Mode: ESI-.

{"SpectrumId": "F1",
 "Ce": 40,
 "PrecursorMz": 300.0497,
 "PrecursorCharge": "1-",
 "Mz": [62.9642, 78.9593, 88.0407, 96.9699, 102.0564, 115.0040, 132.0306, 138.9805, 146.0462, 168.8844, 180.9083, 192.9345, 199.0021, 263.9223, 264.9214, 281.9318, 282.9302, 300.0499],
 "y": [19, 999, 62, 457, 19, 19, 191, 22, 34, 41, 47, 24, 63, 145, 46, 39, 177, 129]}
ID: Tentatively N-Acetyl-D-Glucosamine 6-Phosphate, CC(=O)NC1C(O)OC(COP(=O)(O)O)C(O)C1O (C8H16NO9P, [M-H]-). RT = 70 s.
Ranked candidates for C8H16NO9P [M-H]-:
  0.58 N-Acetyl-D-Glucosamine 6-Phosphate, CC(=O)NC1C(O)OC(COP(=O)(O)O)C(O)C1O
  0.07 CC(=O)NC(C=O)C(O)C(O)C(O)COP(=O)(O)O
  0.35 something else
Fragment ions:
  78.9593 O3P-
  88.0407 C3H6NO2-
  96.9699 H2O4P-
  132.0306 C4H6NO4-
  199.0021 C4H8O7P-
  300.0499 C8H15NO9P- precursor

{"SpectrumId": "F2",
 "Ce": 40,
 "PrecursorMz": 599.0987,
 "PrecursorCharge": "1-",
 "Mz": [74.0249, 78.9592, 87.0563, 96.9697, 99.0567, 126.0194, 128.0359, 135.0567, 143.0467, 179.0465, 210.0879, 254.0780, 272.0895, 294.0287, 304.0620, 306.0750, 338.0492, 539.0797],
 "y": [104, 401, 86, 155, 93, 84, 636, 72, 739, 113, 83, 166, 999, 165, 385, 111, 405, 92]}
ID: Formula: undetermined. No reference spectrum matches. RT = 70 s

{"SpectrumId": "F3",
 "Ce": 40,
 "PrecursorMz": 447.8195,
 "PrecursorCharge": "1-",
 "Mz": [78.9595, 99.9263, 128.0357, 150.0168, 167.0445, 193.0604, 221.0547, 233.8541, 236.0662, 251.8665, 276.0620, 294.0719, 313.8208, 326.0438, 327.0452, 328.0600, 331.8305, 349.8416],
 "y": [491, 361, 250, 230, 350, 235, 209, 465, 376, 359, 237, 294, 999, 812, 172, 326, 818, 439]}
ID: Losses from the precursor: H3PO4 to 349.8416. Formula: undetermined. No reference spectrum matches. RT = 71 s

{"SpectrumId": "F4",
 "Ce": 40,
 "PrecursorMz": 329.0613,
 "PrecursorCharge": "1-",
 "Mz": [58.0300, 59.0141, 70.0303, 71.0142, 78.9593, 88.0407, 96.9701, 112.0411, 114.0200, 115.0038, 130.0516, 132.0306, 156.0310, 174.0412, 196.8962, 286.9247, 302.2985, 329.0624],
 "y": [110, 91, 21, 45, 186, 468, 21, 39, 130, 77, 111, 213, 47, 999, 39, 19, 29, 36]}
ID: Formula: undetermined. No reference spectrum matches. RT = 71 s

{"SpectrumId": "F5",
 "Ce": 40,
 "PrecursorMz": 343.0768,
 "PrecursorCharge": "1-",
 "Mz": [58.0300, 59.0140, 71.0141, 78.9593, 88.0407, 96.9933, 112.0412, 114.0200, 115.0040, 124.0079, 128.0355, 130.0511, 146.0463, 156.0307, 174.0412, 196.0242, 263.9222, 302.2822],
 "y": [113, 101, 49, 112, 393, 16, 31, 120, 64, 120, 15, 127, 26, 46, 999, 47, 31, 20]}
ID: Tentatively .gamma.-Glutamyl-L-glutamic Acid, NC(CCC(=O)NC(CCC(=O)O)C(=O)O)C(=O)O (C10H16N2O7, [M-H+HCOONa]-). Another ion of the same compound would help confirm this. RT = 71 s.
Fragment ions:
  58.0300 C2H4NO-
  59.0140 C2H3O2-
  71.0141 C3H3O2-
  88.0407 C3H6NO2-
  114.0200 C4H4NO3-
  115.0040 C4H3O4-
  130.0511 C5H8NO3-
  156.0307 C6H6NO4-
  174.0412 C6H8NO5-
  196.0242 C6H7NNaO5-

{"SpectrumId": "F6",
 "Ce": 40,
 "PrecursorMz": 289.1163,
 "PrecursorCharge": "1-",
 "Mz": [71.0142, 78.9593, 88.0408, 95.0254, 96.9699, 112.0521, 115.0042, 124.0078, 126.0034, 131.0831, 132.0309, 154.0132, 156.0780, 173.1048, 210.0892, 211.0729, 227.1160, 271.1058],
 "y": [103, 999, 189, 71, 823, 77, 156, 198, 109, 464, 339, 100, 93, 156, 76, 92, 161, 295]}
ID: Likely Argininosuccinic acid, N=C(NCCCC(N)C(=O)O)NC(CC(=O)O)C(=O)O (C10H18N4O6, [M-H]-). Much of the strong signal is not assigned to this ion. RT = 71 s

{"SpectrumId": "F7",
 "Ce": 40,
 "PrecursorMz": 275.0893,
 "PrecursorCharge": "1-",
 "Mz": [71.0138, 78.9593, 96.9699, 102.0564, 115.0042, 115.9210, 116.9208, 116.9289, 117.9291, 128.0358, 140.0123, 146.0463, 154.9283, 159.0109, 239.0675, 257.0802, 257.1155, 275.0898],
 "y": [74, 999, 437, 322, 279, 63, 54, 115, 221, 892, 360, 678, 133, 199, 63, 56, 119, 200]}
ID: Ion formula C10H15N2O7-; adduct and structure open. RT = 71 s.
Fragment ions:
  71.0138 C3H3O2-
  102.0564 C4H8NO2-
  115.0042 C4H3O4-
  128.0358 C5H6NO3-
  140.0123 C6H4O4-•
  146.0463 C5H8NO4-
  239.0675 C10H11N2O5-
  275.0898 C10H15N2O7- precursor

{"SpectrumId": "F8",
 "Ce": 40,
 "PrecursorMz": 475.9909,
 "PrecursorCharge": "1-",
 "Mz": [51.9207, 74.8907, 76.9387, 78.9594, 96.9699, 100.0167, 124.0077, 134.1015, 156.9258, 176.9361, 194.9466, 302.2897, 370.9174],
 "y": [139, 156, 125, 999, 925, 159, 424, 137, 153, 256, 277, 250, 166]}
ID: Reads as inorganic or metal-containing ion. RT = 71 s

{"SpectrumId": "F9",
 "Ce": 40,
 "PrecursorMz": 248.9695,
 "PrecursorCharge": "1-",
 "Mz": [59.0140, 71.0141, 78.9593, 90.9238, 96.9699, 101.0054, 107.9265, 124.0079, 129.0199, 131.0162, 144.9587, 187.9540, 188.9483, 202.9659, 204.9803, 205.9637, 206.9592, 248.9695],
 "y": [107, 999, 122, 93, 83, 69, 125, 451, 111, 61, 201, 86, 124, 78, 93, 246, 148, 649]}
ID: Reads as inorganic or metal-containing ion. RT = 71 s

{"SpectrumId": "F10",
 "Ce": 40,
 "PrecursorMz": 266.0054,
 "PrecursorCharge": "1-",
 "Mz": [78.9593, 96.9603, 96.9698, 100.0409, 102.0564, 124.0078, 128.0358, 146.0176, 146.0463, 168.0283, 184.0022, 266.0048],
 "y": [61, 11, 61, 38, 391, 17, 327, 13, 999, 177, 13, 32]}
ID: Best ion formula, uncertain: C5H10NNaO8P-. Another ion of the same compound would help confirm this. RT = 72 s.
Fragment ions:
  78.9593 O3P-
  96.9698 H2O4P-
  102.0564 C4H8NO2-
  128.0358 C5H6NO3-
  146.0463 C5H8NO4-
  168.0283 C5H7NNaO4-
  266.0048 C5H10NNaO8P- precursor

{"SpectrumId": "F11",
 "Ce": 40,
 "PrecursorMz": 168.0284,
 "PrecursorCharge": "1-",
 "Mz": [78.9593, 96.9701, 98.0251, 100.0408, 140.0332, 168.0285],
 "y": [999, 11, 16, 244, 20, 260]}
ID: Ion formula C5H7NNaO4-; adduct and structure open. Another ion of the same compound would help confirm this. Much of the strong signal is not assigned to this ion. RT = 72 s

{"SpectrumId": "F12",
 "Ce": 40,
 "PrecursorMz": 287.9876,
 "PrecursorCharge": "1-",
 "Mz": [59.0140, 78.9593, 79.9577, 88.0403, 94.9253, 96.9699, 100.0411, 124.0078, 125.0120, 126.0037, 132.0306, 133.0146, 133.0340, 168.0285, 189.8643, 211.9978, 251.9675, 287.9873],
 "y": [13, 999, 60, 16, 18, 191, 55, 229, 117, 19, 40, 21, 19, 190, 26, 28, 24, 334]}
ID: Reads as inorganic or metal-containing ion. RT = 72 s

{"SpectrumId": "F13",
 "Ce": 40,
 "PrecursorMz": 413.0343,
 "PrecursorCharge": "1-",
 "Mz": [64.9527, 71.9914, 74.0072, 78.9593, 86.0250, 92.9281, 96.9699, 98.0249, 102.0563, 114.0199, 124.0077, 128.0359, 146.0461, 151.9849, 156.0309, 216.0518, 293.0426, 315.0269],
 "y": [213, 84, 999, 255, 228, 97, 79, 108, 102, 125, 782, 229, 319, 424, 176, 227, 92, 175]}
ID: Likely formula C12H18N2O10S2 ([M-H]-, ion C12H17N2O10S2-). RT = 72 s.
Fragment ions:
  64.9527 HS2-
  71.9914 C2H2NS-
  74.0072 C2H4NS-
  86.0250 C3H4NO2-
  98.0249 C4H4NO2-
  102.0563 C4H8NO2-
  114.0199 C4H4NO3-
  124.0077 C2H6NO3S-
  128.0359 C5H6NO3-
  146.0461 C5H8NO4-
  156.0309 C6H6NO4-
  216.0518 C8H10NO6-
  293.0426 C12H9N2O7-

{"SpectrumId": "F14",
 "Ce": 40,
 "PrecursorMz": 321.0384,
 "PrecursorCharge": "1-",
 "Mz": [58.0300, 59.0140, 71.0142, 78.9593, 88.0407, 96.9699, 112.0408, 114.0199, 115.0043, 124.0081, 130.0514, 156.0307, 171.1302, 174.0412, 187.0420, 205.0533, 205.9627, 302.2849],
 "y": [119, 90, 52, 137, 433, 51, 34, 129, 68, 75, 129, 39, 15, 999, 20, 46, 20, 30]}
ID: Formula: undetermined. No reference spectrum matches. RT = 72 s

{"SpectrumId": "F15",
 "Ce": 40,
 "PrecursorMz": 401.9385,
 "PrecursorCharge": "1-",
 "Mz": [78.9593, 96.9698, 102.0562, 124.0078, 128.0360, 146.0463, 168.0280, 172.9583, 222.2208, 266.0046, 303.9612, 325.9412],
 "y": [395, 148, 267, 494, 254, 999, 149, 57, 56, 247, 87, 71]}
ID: Tentative formulas, best first: C10H9ClNO10S2- (score 0.09, explains 87%). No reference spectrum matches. RT = 72 s

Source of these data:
Species: Mus musculus
Mass spectrometer: Thermo Q Exactive HF hybrid Orbitrap
Preparation in this study: Cortex ground in liquid nitrogen, extracted with 80% methanol, diluted to 53% methanol, centrifuged. Reversed-phase UHPLC (Hypersil GOLD aQ) on Q Exactive HF, positive and negative modes; Compound Discoverer 3.1.
Run details: genotype: Shank3b knockout; material: anterior cingulate cortex; chromatography: Reversed phase; Thermo Hypersil GOLD aQ (100 x 2.1mm,1.9um)
Title: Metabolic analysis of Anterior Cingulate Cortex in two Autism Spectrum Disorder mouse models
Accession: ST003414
